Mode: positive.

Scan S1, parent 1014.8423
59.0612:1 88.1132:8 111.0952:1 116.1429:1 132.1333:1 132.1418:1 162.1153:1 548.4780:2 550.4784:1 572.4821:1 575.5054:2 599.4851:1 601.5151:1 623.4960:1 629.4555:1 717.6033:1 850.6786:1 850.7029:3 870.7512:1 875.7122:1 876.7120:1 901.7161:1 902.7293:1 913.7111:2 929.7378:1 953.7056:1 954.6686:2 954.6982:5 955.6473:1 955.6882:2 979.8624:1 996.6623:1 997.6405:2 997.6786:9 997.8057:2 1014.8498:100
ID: Low-mass fragments fit 116.1429 C7H18N+, 59.0612 C2H7N2+. RT 9.9 min.

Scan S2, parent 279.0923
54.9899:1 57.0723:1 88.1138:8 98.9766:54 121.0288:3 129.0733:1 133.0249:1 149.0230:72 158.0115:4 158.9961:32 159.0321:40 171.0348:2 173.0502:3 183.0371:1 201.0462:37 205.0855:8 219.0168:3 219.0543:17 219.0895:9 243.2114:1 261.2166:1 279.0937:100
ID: Composition C18H16OP+; not identified further. Much of the strong signal is not assigned to this ion. RT 11.1 min.

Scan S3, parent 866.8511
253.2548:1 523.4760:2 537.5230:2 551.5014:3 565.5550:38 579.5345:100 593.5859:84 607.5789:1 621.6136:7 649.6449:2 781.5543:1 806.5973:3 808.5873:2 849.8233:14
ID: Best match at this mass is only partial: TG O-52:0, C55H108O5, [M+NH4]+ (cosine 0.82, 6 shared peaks). RT 11.4 min.

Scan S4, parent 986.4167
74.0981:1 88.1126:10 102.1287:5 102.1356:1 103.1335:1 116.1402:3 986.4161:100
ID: Low-mass fragments fit 102.1287 C6H16N+, 88.1126 C5H14N+. RT 10.5 min.

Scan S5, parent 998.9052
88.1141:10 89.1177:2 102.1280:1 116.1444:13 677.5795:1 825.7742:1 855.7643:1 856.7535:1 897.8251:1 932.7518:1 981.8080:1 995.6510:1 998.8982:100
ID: Low-mass fragments fit 116.1444 C7H18N+, 102.1280 C6H16N+. RT 10.5 min.

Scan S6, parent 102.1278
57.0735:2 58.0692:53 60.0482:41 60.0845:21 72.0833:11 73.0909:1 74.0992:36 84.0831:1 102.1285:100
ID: Tentative composition C6H16N+. Much of the strong signal is not assigned to this ion. RT 11.2 min.

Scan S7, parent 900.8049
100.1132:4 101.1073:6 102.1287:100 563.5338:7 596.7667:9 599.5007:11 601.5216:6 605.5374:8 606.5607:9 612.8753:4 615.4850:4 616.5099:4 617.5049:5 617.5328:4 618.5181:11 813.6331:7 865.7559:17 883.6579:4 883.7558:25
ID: Low-mass fragments fit 102.1287 C6H16N+, 101.1073 C5H13N2+. RT 9.6 min.

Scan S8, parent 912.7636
88.1135:5 337.2747:1 339.2882:1 575.5020:3[C37H67O4+] 577.5160:4[C37H69O4+] 597.4844:1 599.5030:3[C39H67O4+] 601.5171:57[C39H69O4+] 603.5334:32[C39H71O4+] 613.4791:4 615.4962:2 625.5170:4[C41H69O4+] 877.7278:2[C57H97O6+] 895.7332:21 912.7684:100[C57H102NO7+ precursor]
ID: Tentative composition C57H102NO7+. RT 9.8 min.

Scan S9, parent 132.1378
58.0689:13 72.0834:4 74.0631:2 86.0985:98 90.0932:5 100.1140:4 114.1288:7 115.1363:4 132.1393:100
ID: Composition C7H18NO+; not identified further. A better scan would help confirm this. Much of the strong signal is not assigned to this ion. RT 11.3 min.

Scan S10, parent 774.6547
88.1140:1 161.1303:2 184.0744:3 337.2825:1 369.3388:1 370.3593:2 371.3524:1 473.3640:1 493.4287:1 501.3923:21[C30H54NaO4+] 520.4938:1 546.4624:1 551.5002:35[C33H68NaO4+] 574.4936:1 602.5422:1 689.5718:1 739.6600:3 739.7133:1 756.6020:1 757.6406:1 757.6815:1 769.6182:2 769.6522:1 774.6578:100[C46H89NNaO6+ precursor]
ID: Tentative composition C46H89NNaO6+. Another ion of the same compound would help confirm this. Estimated probability 0.86. RT 9.5 min.

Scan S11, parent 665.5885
88.1142:3 123.1161:2 132.1448:2 133.1398:2 135.1176:2 147.1173:2 161.1297:4 189.1612:2 219.1784:2 243.2034:2 257.2216:3 259.2384:3 278.2168:7 279.2353:8 295.2307:7 296.2377:3 296.3223:2 297.2485:17 297.3385:9 339.2961:2 368.3315:4 369.3521:100[C27H45+] 369.3947:2 370.3542:13 371.3514:10[C23H47O3+] 381.3095:5 553.3405:2 609.4181:3 630.5233:2 630.5640:9 647.6437:8 647.6859:25 648.5476:2 648.6654:10 648.6884:5 665.5856:49[C45H77O3+ precursor]
ID: Tentative composition C45H77O3+. The call may need more than this one scan. Estimated probability 0.53. RT 9.6 min.

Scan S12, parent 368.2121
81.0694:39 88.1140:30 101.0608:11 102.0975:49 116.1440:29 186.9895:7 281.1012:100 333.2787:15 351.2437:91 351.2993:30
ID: Low-mass fragments fit 116.1440 C7H18N+, 81.0694 C6H9+. RT 10.6 min.

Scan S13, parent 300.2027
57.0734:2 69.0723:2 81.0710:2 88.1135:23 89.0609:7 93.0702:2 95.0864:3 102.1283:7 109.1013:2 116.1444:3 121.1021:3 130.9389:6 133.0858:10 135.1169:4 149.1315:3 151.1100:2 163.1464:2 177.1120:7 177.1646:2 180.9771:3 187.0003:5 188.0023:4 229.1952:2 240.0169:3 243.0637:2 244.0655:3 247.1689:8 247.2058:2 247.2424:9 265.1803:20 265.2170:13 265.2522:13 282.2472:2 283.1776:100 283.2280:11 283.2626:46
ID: Neutral losses: NH3 to 283.1776. Low-mass fragments fit 102.1283 C6H16N+. RT 11.7 min.

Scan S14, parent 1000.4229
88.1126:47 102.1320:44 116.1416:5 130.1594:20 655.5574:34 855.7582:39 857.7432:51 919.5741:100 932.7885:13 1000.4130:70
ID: Low-mass fragments fit 130.1594 C8H20N+, 88.1126 C5H14N+. RT 10.5 min.

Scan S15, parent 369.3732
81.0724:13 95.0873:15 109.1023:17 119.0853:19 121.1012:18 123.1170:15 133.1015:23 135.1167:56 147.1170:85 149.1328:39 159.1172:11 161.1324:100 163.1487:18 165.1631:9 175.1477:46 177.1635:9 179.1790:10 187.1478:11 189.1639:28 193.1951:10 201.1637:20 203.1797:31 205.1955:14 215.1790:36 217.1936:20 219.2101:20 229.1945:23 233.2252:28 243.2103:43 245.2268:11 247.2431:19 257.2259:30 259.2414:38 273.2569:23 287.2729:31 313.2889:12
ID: Ranked ion formulas (unconfirmed): C24H49O2+ (score 0.28, explains 50%). Low-mass fragments fit 165.1631 C12H21+, 163.1487 C12H19+, 161.1324 C12H17+, 159.1172 C12H15+, 149.1328 C11H17+, 147.1170 C11H15+, 135.1167 C10H15+, 133.1015 C10H13+, 123.1170 C9H15+, 121.1012 C9H13+, 119.0853 C9H11+. RT 10.5 min.

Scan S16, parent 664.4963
102.1306:2 103.1358:2 116.1394:2 161.1298:2 215.1780:3 233.2332:1 367.3353:7[C27H43+] 369.3499:100[C27H45+] 496.2577:2 551.3126:4 552.3382:8 607.3885:3 608.3698:3 608.3871:4 629.5163:7 629.5449:13 647.4020:1 647.5374:7 647.5681:16 647.6367:5 647.6570:3
ID: Tentative composition C39H70NO5S+. Estimated probability 0.64. RT 10.6 min.

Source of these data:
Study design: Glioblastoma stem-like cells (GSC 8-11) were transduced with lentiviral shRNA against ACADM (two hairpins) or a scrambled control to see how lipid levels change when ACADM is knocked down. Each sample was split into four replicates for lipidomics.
Run type: pooled QC
Data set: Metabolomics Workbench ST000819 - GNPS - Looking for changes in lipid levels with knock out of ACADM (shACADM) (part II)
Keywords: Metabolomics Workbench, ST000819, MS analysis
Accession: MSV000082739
